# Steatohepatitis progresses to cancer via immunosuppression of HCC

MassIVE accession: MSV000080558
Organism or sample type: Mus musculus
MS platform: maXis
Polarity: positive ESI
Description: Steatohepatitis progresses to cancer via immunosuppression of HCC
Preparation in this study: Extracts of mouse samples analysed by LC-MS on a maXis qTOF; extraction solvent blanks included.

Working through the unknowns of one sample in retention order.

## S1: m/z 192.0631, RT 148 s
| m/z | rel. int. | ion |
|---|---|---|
| 146.0583 | 100 | C9H8NO+ loss of CH2O2 |
| 192.0633 | 49 | C10H10NO3+ (precursor) |
| 174.0531 | 47 | C10H8NO2+ loss of H2O |
| 128.0475 | 7 |  |
| 147.0615 | 6 |  |
Result: [M+H]+ of C10H9NO3, probably (2-oxo-2,3-dihydro-1H-indol-3-yl)acetic acid, O=C(O)CC1C(O)=Nc2ccccc21. (p = 0.78).
Chance of each structure for C10H9NO3 [M+H]+: (2-oxo-2,3-dihydro-1H-indol-3-yl)acetic acid, O=C(O)CC1C(O)=Nc2ccccc21 78% | 4-hydroxy-1,2-dihydroquinoline-2-carboxylic acid, O=C(O)C1C=C(O)c2ccccc2N1 3% | not listed 19%

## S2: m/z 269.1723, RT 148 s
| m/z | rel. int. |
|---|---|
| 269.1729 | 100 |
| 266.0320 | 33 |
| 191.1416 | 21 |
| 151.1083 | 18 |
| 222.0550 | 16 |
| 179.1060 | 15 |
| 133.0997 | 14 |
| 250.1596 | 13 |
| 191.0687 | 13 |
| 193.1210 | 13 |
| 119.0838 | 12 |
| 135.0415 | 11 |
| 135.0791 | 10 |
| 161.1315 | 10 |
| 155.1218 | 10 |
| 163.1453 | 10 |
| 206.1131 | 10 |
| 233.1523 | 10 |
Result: The ion is C15H25O4+. This scan alone may not settle the call.

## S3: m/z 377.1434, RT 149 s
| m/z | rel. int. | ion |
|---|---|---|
| 377.1455 | 100 | C17H21N4O6+ (precursor) |
| 243.0839 | 40 |  |
| 198.0660 | 14 | C11H8N3O+ |
| 172.0856 | 12 | C10H10N3+ |
| 375.1326 | 11 |  |
| 216.0752 | 10 | C11H10N3O2+ |
| 159.0897 | 10 |  |
| 220.0245 | 10 | C10H6NO5+ |
| 375.2030 | 9 |  |
| 313.2048 | 8 |  |
| 245.0888 | 7 |  |
| 214.0304 | 7 |  |
| 247.0706 | 6 | C12H11N2O4+ |
| 262.1193 | 6 | C13H16N3O3+ |
| 120.0784 | 6 |  |
| 184.0946 | 6 |  |
| 188.0476 | 6 |  |
| 197.1191 | 6 |  |
Result: Tentatively Riboflavin, Cc1cc2nc3c(=O)[nH]c(=O)nc-3n(CC(O)C(O)C(O)CO)c2cc1C (C17H20N4O6, [M+H]+). (p = 0.56).
Chance of each structure for C17H20N4O6 [M+H]+: Riboflavin, Cc1cc2nc3c(=O)[nH]c(=O)nc-3n(CC(O)C(O)C(O)CO)c2cc1C 56% | Cc1ccc2c(nc3c(=O)[nH]c(=O)nc-3n2CC(O)C(O)C(O)CO)c1C 9% | not listed 35%

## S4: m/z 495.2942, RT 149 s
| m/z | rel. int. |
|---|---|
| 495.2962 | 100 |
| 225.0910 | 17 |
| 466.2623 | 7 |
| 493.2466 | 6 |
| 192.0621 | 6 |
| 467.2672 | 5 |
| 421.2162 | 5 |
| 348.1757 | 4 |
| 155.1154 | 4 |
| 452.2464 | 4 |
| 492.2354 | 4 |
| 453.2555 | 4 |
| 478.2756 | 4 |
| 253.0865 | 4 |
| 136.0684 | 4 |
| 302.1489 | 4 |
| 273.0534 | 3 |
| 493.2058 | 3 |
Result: The ion is C28H39N4O4+. This scan alone may not settle the call.

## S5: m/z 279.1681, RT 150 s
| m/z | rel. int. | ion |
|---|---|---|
| 120.0793 | 100 | C8H10N+ |
| 279.1687 | 77 | C15H23N2O3+ (precursor) |
| 233.1599 | 18 |  |
| 121.0836 | 6 |  |
| 132.1007 | 5 | C6H14NO2+ |
| 147.1092 | 4 |  |
| 226.2199 | 4 |  |
| 269.1483 | 4 |  |
| 133.1025 | 4 |  |
| 258.0436 | 4 |  |
| 248.0192 | 4 |  |
| 188.1382 | 3 |  |
| 84.0791 | 3 |  |
Result: C15H23N2O3+; most likely C15H22N2O3 as [M+H]+. No structure assigned. This scan alone may not settle the call. (p = 0.86)

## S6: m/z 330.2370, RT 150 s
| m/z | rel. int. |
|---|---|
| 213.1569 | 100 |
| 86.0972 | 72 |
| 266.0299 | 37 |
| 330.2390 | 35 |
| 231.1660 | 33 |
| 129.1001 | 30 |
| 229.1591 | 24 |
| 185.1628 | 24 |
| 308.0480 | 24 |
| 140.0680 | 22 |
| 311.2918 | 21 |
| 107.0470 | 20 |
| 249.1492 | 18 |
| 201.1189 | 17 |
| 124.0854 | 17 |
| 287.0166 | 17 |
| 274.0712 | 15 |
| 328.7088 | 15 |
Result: The ion is C16H32N3O4+. This scan alone may not settle the call.

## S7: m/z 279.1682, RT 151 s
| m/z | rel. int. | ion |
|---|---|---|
| 120.0791 | 100 | C8H10N+ |
| 279.1670 | 39 | C15H23N2O3+ (precursor) |
| 121.0819 | 11 |  |
| 187.1429 | 10 | C9H19N2O2+ loss of C6H4O |
| 233.1673 | 10 |  |
| 209.0677 | 5 |  |
| 199.1435 | 5 | C10H19N2O2+ loss of C5H4O |
| 257.0659 | 5 |  |
| 226.0608 | 5 |  |
| 270.1110 | 5 |  |
| 86.0927 | 5 |  |
| 179.0345 | 4 |  |
| 277.0550 | 4 |  |
| 264.1130 | 4 |  |
| 101.1023 | 4 |  |
| 111.0415 | 4 |  |
| 126.0165 | 4 |  |
| 97.9898 | 4 |  |
Result: C15H23N2O3+; most likely C15H22N2O3 as [M+H]+. No structure assigned. Likely class: Carboxylic acids and derivatives. (p = 0.81).
Chance of each structure for C15H22N2O3 [M+H]+: Phenylalanylisoleucine, CCC(C)C(NC(=O)C(N)Cc1ccccc1)C(=O)O 10% | CC(C)(C)C(NC(=O)C(N)Cc1ccccc1)C(=O)O 3% | not listed 87%

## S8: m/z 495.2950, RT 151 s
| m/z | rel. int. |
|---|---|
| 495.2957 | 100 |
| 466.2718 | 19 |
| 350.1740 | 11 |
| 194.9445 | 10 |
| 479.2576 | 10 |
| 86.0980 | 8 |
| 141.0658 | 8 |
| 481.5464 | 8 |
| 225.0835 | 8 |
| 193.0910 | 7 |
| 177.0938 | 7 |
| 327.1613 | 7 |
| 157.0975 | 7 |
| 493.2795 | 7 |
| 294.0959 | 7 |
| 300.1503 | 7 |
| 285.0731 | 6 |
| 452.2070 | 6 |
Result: The ion is C28H39N4O4+. This scan alone may not settle the call.

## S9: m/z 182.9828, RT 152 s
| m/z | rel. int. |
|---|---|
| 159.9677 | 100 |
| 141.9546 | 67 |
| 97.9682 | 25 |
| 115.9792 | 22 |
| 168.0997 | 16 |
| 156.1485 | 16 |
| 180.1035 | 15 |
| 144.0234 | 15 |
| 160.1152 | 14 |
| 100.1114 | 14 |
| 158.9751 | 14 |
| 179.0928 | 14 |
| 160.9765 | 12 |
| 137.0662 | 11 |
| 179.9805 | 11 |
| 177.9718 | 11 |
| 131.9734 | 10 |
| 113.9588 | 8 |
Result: Reads as inorganic or metal-containing ion. (p = 0.80)

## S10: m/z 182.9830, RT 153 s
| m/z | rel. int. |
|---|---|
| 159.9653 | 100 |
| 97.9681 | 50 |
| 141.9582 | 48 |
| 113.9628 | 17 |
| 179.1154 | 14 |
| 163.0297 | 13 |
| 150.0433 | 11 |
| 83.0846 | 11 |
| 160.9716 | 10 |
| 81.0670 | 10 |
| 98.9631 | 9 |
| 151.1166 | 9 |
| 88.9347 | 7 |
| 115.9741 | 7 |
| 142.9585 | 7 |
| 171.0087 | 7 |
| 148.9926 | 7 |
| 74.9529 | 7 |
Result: Reads as inorganic or metal-containing ion. (p = 0.80)

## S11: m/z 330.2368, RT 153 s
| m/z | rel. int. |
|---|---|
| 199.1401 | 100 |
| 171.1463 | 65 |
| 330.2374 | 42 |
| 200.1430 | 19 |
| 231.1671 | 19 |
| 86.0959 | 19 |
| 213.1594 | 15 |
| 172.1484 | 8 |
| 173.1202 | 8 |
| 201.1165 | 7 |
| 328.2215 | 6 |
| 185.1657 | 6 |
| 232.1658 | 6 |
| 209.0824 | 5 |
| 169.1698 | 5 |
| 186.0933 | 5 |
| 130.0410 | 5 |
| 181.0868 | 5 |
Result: Best ion formula, uncertain: C16H32N3O4+. This scan alone may not settle the call. Some main peaks are unassigned, so the spectrum may be mixed.

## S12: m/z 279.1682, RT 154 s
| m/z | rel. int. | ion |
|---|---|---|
| 86.0953 | 100 | C5H12N+ |
| 279.1677 | 73 | C15H23N2O3+ (precursor) |
| 166.0842 | 17 |  |
| 120.0771 | 6 |  |
| 87.0976 | 6 |  |
| 227.1164 | 4 |  |
| 233.1625 | 4 |  |
| 221.1334 | 3 |  |
Result: Tentatively H-Ile-Phe, CCC(C)C(N)C(=O)NC(Cc1ccccc1)C(=O)O or a related isomer (C15H22N2O3, [M+H]+). (p = 0.69).
Chance of each structure for C15H22N2O3 [M+H]+: H-Ile-Phe, CCC(C)C(N)C(=O)NC(Cc1ccccc1)C(=O)O 33% | H-Leu-Phe-OH, CC(C)CC(N)C(=O)NC(Cc1ccccc1)C(=O)O 22% | not listed 45%

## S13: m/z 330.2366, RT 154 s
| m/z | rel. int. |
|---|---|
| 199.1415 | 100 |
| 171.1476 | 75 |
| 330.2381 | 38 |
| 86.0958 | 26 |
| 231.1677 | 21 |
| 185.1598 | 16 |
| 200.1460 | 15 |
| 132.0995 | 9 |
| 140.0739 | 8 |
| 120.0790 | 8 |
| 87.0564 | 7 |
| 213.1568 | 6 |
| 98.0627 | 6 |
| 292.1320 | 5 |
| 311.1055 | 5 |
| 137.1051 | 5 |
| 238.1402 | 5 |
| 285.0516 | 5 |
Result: The ion is C16H32N3O4+. This scan alone may not settle the call.

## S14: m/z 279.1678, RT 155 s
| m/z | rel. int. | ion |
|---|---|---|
| 86.0958 | 100 | C5H12N+ |
| 279.1671 | 63 | C15H23N2O3+ (precursor) |
| 166.0840 | 14 |  |
| 233.1611 | 7 |  |
| 226.1350 | 6 |  |
| 114.0616 | 5 |  |
| 137.0437 | 5 |  |
| 231.0868 | 4 |  |
| 182.0945 | 4 |  |
| 272.2757 | 4 |  |
| 116.0741 | 4 |  |
| 257.1512 | 4 |  |
| 87.0978 | 3 |  |
| 165.0520 | 3 |  |
| 253.1563 | 3 |  |
| 254.0392 | 3 |  |
| 270.1233 | 3 |  |
| 200.1166 | 3 |  |
Result: Tentatively H-Ile-Phe, CCC(C)C(N)C(=O)NC(Cc1ccccc1)C(=O)O or a related isomer (C15H22N2O3, [M+H]+). This scan alone may not settle the call. (p = 0.54).
Chance of each structure for C15H22N2O3 [M+H]+: H-Ile-Phe, CCC(C)C(N)C(=O)NC(Cc1ccccc1)C(=O)O 39% | H-Leu-Phe-OH, CC(C)CC(N)C(=O)NC(Cc1ccccc1)C(=O)O 11% | not listed 50%

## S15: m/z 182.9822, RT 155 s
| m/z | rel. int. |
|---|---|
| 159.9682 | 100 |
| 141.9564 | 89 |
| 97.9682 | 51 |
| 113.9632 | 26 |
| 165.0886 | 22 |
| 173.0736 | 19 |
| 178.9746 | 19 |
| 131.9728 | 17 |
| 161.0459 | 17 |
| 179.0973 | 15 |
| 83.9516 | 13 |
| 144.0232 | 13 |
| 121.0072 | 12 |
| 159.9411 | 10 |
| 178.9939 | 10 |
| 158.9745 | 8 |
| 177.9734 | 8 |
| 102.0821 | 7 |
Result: Reads as inorganic or metal-containing ion. (p = 0.80)

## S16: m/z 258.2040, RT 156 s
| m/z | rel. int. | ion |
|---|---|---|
| 258.2039 | 100 | C14H28NO3+ (precursor) |
| 240.1938 | 20 | C14H26NO2+ loss of H2O |
| 222.1854 | 6 | C14H24NO+ loss of 2 H2O |
| 241.1963 | 5 |  |
| 236.1213 | 1 |  |
| 240.1557 | 1 |  |
| 184.9866 | 1 |  |
| 120.0779 | 1 |  |
| 155.9740 | 1 |  |
| 218.1666 | 1 |  |
| 98.0583 | 1 | C5H8NO+ |
| 194.1848 | 1 |  |
| 227.0704 | 1 |  |
| 195.0212 | 1 |  |
| 131.0087 | 1 |  |
| 223.8224 | 1 |  |
| 231.0266 | 1 |  |
| 86.0977 | 1 |  |
Result: C14H28NO3+; most likely C14H27NO3 as [M+H]+. No structure assigned. This scan alone may not settle the call. (p = 0.73)

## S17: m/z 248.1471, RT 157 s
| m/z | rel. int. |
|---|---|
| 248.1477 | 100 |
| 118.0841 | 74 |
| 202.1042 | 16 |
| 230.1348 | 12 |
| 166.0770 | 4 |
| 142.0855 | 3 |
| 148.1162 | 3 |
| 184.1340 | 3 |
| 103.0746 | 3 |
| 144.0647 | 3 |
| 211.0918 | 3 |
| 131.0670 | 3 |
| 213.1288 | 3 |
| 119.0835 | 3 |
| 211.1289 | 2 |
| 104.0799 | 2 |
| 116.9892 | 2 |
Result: Best ion formula, uncertain: C11H22NO5+. This scan alone may not settle the call.

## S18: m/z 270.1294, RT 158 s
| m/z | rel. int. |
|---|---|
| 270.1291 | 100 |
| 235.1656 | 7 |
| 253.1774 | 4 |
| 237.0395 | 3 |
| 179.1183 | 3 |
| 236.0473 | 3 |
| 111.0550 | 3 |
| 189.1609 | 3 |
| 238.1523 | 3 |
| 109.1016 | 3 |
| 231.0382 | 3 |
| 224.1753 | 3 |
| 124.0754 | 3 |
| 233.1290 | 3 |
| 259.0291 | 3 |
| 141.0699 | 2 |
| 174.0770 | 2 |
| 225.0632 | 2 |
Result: Best ion formula, uncertain: C11H21NNaO5+. This ion alone may not settle the call.

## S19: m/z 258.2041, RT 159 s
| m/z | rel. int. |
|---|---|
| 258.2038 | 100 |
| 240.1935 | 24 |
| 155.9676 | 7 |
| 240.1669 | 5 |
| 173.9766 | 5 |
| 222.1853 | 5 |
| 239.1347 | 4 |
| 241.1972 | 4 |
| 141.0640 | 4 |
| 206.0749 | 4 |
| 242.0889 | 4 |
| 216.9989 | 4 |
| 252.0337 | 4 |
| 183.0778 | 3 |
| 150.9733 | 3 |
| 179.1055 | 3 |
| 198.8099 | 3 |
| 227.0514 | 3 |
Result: Best ion formula, uncertain: C14H28NO3+. This scan alone may not settle the call.

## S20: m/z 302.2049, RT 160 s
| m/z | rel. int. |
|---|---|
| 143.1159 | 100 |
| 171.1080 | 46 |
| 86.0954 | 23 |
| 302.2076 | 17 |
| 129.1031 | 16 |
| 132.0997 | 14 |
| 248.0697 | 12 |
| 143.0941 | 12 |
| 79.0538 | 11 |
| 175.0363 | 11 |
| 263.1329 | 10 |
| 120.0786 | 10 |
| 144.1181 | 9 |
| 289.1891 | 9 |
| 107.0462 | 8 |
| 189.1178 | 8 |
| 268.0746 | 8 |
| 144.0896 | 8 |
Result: Best ion formula, uncertain: C14H28N3O4+. This scan alone may not settle the call. Some main peaks are unassigned, so the spectrum may be mixed.

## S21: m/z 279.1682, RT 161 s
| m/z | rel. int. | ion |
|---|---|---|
| 120.0785 | 100 |  |
| 279.1670 | 74 | C15H23N2O3+ (precursor) |
| 121.0843 | 12 |  |
| 233.1709 | 6 |  |
| 86.0955 | 6 | C5H12N+ |
| 234.1451 | 5 |  |
| 123.1157 | 4 | C9H15+ |
| 132.1012 | 4 |  |
| 269.0641 | 3 |  |
Result: Likely Phenylalanylisoleucine, CCC(C)C(NC(=O)C(N)Cc1ccccc1)C(=O)O or a close isomer (C15H22N2O3, [M+H]+). (p = 0.71)

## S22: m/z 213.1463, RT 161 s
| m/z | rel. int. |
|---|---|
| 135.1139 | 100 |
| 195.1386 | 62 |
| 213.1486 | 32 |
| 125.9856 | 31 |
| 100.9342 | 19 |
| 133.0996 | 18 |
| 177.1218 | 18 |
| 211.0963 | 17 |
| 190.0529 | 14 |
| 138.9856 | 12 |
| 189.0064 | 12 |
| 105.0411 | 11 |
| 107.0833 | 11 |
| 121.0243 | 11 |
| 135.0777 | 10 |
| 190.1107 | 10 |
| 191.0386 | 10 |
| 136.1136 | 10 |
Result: The ion is C12H21O3+. This scan alone may not settle the call. Some main peaks are unassigned, so the spectrum may be mixed.

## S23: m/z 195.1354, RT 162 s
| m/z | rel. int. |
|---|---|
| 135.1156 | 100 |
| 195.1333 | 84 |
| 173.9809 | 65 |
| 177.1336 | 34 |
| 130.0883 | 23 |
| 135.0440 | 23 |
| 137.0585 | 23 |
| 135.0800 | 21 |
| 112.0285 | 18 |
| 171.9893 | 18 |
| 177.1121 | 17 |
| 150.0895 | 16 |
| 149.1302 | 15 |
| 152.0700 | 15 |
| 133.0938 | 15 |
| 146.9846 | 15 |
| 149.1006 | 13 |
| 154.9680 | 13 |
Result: Best ion formula, uncertain: C10H20NaO2+.

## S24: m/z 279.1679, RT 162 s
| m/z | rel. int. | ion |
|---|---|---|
| 279.1675 | 100 | C15H23N2O3+ (precursor) |
| 86.0963 | 92 | C5H12N+ |
| 120.0794 | 68 | C8H10N+ |
| 166.0858 | 25 | C9H12NO2+ |
| 87.0980 | 11 |  |
| 233.1635 | 10 | C14H21N2O+ loss of CH2O2 |
| 121.0841 | 6 |  |
| 132.1019 | 4 | C6H14NO2+ |
| 149.0577 | 4 |  |
| 235.0114 | 4 |  |
| 269.1496 | 4 |  |
| 103.0563 | 3 |  |
| 263.0753 | 3 |  |
| 268.0681 | 3 |  |
| 208.0411 | 3 |  |
| 149.0842 | 3 |  |
| 267.0440 | 3 |  |
| 262.1868 | 3 |  |
Result: Likely H-Ile-Phe, CCC(C)C(N)C(=O)NC(Cc1ccccc1)C(=O)O or a close isomer (C15H22N2O3, [M+H]+). (p = 0.71).
Chance of each structure for C15H22N2O3 [M+H]+: H-Ile-Phe, CCC(C)C(N)C(=O)NC(Cc1ccccc1)C(=O)O 34% | H-Leu-Phe-OH, CC(C)CC(N)C(=O)NC(Cc1ccccc1)C(=O)O 22% | not listed 44%

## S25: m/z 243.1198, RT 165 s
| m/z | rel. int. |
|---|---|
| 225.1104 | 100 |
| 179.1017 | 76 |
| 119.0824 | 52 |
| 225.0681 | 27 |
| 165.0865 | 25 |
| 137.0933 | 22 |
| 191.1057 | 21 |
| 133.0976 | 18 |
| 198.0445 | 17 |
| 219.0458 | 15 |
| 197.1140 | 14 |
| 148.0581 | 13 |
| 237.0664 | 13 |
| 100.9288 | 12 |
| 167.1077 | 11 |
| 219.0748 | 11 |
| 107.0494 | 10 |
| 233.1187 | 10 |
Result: Best ion formula, uncertain: C12H19O5+. This ion alone may not settle the call. Some main peaks are unassigned, so the spectrum may be mixed.
